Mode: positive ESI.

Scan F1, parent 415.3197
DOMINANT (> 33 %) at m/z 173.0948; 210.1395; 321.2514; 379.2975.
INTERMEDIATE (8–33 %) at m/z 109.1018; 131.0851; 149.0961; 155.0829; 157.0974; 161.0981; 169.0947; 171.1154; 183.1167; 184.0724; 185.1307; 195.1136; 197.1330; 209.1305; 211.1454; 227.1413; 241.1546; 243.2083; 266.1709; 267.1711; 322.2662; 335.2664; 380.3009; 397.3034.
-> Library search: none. No confident formula. Losses from the precursor: 2 H2O to 379.2975. Small ions: 171.1154 C13H15+, 149.0961 C10H13O+, 131.0851 C10H11+. RT 6.1 min.

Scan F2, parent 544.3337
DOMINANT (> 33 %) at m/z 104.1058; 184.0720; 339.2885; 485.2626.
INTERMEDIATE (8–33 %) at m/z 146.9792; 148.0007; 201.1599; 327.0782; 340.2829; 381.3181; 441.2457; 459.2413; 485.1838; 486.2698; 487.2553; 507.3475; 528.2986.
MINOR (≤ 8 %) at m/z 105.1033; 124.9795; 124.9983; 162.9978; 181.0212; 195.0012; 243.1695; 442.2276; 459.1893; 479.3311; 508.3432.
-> Best ion formula, uncertain: C26H52NNaO7P+. Confidence 0.90. RT 6.1 min.
Annotated peaks: m/z 104.1058 C5H14NO+; m/z 195.0012 C3H9NaO6P+; m/z 339.2885 C21H39O3+; m/z 340.2829 C20H38NO3+; m/z 442.2276 C20H38NNaO6P+ loss of C6H14O; m/z 485.2626 C23H43NaO7P+ loss of C3H9N

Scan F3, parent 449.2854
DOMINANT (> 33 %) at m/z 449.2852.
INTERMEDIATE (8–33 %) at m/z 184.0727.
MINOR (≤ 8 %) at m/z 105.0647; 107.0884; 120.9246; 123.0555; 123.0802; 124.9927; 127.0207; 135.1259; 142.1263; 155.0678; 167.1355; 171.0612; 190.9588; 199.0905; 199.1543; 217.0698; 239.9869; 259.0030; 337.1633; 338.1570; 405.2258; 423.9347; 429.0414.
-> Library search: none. No confident formula. Small ions: 123.0802 C8H11O+, 105.0647 C3H9N2O2+. RT 6.2 min.

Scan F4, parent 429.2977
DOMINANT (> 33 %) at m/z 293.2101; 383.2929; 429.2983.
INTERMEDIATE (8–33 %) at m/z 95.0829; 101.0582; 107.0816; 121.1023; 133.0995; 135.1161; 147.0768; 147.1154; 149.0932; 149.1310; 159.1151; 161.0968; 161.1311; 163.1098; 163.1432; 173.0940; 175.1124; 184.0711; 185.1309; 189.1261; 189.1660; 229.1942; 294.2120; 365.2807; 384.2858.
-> C27H41O4+; most likely C27H40O4 as [M+H]+. No structure assigned. Confidence 0.73. RT 6.3 min.
Annotated peaks: m/z 101.0582 C5H9O2+; m/z 133.0995 C10H13+; m/z 135.1161 C10H15+; m/z 147.1154 C11H15+; m/z 149.1310 C11H17+; m/z 159.1151 C12H15+; m/z 161.1311 C12H17+; m/z 163.1098 C11H15O+; m/z 173.0940 C12H13O+; m/z 185.1309 C14H17+; m/z 189.1261 C13H17O+; m/z 229.1942 C17H25+; m/z 293.2101 C18H29O3+ loss of C9H12O; m/z 365.2807 C26H37O+ loss of CH2O2 + H2O; m/z 383.2929 C26H39O2+ loss of CH2O2; m/z 429.2983 C27H41O4+ precursor

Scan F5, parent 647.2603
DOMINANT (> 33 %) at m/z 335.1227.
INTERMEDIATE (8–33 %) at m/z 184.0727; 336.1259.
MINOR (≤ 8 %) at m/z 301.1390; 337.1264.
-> Best ion formula, uncertain: C38H40NaO8+. Confidence 0.76. RT 6.3 min.
Annotated peaks: m/z 335.1227 C19H20NaO4+

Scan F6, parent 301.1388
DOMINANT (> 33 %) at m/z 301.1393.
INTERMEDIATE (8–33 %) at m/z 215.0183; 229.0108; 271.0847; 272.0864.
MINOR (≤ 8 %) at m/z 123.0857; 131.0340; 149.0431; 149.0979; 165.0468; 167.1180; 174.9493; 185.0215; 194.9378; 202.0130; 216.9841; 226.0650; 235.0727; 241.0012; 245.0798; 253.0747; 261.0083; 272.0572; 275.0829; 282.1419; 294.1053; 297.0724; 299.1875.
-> Best ion formula, uncertain: C16H22NaO4+. A better scan would help confirm this. RT 6.4 min.

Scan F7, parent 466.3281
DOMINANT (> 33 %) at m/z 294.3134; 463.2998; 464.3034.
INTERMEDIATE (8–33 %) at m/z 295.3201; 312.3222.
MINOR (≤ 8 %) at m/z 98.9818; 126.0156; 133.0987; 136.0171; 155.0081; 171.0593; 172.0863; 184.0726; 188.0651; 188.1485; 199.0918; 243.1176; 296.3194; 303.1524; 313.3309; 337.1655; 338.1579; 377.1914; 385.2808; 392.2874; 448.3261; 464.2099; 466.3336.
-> Likely the lipid LPE O-18:1 (C23H48NO6P, [M+H]+). Confidence 0.89. RT 6.6 min.
Annotated peaks: m/z 294.3134 C20H40N+ loss of C3H9O6P; m/z 312.3222 C20H42NO+ loss of C3H7O5P; m/z 392.2874 C20H43NO4P+ loss of C3H6O2

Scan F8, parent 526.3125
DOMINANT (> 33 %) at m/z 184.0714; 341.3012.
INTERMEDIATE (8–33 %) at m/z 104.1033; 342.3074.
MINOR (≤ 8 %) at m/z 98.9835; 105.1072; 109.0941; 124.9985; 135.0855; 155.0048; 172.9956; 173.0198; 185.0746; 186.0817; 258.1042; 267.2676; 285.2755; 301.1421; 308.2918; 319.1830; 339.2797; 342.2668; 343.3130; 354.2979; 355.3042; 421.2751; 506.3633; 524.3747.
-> A weak lead: LPS 18:0, C24H48NO9P, [M+H]+. Confidence 0.57. RT 6.6 min.
Annotated peaks: m/z 98.9835 H4O4P+; m/z 124.9985 C2H6O4P+; m/z 173.0198 C3H10O6P+; m/z 341.3012 C21H41O3+ loss of C3H8NO6P; m/z 354.2979 C21H40NO3+ loss of C3H9O6P

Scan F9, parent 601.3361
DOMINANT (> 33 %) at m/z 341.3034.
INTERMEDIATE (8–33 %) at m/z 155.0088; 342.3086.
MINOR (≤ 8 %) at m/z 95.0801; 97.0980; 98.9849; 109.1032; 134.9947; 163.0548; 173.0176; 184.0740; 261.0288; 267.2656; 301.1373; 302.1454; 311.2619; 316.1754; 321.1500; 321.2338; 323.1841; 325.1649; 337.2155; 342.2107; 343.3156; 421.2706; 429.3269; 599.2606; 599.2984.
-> Likely the lipid LPI 18:0 (C27H53O12P, [M+H]+). Confidence 0.75. RT 6.7 min.
Annotated peaks: m/z 155.0088 C3H8O5P+; m/z 261.0288 C13H10O4P+; m/z 301.1373 C11H26O7P+; m/z 341.3034 C21H41O3+; m/z 421.2706 C21H42O6P+ loss of C6H12O6

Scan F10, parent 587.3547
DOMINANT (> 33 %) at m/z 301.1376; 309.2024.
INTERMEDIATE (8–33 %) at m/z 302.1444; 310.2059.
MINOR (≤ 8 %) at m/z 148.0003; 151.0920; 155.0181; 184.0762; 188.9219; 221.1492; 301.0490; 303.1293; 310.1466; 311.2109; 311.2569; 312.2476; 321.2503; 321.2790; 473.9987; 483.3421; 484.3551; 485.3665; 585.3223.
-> Best ion formula, uncertain: C34H51O8+. A better scan would help confirm this. Much of the strong signal is not assigned to this ion. RT 6.8 min.

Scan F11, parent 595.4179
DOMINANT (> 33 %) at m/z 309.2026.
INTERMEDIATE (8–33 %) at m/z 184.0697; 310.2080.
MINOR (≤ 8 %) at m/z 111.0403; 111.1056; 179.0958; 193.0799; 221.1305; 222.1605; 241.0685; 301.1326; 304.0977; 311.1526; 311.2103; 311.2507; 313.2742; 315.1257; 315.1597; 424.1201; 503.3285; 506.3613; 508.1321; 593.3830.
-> Best ion formula, uncertain: C32H60NaO8+. Confidence 0.79. RT 6.8 min.

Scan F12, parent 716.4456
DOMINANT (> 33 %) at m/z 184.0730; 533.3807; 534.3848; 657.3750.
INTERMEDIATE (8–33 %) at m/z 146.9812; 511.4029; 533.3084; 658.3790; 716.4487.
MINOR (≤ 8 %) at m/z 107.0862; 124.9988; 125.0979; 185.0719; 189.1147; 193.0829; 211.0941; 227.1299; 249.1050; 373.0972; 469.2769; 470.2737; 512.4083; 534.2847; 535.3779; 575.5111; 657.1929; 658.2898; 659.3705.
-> Best ion formula, uncertain: C35H68NNaO10P+. Confidence 0.55. RT 6.9 min.
Annotated peaks: m/z 146.9812 C2H5NaO4P+; m/z 716.4487 C35H68NNaO10P+ precursor

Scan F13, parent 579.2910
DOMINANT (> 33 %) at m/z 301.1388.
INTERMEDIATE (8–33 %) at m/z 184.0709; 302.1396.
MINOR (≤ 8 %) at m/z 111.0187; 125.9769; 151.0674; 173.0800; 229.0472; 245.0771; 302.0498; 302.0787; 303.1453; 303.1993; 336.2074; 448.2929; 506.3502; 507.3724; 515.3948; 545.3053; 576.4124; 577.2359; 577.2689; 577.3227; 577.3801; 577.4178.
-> Best ion formula, uncertain: C32H44NaO8+. A better scan would help confirm this. Confidence 0.89. RT 6.9 min.
Annotated peaks: m/z 301.1388 C16H22NaO4+

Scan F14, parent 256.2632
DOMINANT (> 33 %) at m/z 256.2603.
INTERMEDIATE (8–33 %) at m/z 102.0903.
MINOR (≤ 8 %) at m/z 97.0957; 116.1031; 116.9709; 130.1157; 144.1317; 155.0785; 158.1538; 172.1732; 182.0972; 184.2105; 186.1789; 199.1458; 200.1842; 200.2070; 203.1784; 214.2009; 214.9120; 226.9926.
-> Best ion formula, uncertain: C16H34NO+. RT 7.1 min.

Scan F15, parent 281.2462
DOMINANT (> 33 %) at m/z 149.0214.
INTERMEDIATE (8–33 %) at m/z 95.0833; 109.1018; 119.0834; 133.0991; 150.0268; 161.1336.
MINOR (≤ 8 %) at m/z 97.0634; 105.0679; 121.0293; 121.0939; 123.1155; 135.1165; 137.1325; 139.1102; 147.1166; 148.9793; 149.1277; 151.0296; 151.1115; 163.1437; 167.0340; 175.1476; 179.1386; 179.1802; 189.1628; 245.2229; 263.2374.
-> The ion is C18H33O2+. A better scan would help confirm this. Much of the strong signal is not assigned to this ion. RT 7.3 min.

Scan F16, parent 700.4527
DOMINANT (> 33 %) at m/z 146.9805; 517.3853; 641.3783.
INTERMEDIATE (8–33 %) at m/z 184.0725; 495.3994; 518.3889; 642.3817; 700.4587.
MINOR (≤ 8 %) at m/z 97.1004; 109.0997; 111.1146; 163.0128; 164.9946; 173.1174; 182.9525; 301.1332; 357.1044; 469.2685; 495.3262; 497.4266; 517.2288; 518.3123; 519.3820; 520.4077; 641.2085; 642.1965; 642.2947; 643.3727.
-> C35H68NNaO9P+; most likely C35H68NO9P as [M+Na]+. No structure assigned. Class: Glycerophospholipids. Confidence 0.95. RT 7.3 min.
Annotated peaks: m/z 109.0997 C8H13+; m/z 146.9805 C2H5NaO4P+; m/z 641.3783 C32H59NaO9P+ loss of C3H9N

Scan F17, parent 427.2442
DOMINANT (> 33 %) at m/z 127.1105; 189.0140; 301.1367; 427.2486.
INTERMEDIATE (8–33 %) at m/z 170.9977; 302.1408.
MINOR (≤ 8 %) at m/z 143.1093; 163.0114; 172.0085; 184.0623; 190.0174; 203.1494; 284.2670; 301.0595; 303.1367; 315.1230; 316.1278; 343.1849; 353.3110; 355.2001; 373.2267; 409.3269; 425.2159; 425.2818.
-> Best ion formula, uncertain: C24H36NaO5+. A better scan would help confirm this. RT 7.3 min.

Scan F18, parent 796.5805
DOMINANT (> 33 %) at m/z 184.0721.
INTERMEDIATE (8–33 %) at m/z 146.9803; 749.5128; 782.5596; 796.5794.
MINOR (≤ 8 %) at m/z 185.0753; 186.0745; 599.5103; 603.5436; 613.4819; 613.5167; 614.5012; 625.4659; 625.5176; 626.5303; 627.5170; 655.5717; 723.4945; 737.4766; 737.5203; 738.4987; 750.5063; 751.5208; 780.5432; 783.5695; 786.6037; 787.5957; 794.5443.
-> C45H83NO8P+; most likely C45H82NO8P as [M+H]+. No structure assigned. Confidence 0.83. RT 7.8 min.
Annotated peaks: m/z 625.5176 C41H69O4+ loss of C4H14NO4P; m/z 723.4945 C41H72O8P+ loss of C4H11N; m/z 782.5596 C44H81NO8P+ loss of CH2; m/z 796.5794 C45H83NO8P+ precursor

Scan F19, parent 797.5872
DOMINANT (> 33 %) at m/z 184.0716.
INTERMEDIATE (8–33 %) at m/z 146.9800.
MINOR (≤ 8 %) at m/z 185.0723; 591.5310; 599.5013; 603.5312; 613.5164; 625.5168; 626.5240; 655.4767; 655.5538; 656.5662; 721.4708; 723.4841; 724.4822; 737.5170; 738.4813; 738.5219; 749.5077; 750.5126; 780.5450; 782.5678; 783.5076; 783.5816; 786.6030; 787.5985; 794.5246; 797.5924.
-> Best ion formula, uncertain: C45H83NO8P+. RT 7.9 min.

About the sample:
Source given for the study: animalia
Instrument: maXis
Preparation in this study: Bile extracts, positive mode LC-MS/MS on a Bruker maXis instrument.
Method: positive mode LC-MS/MS, maXis
Material: bile
Data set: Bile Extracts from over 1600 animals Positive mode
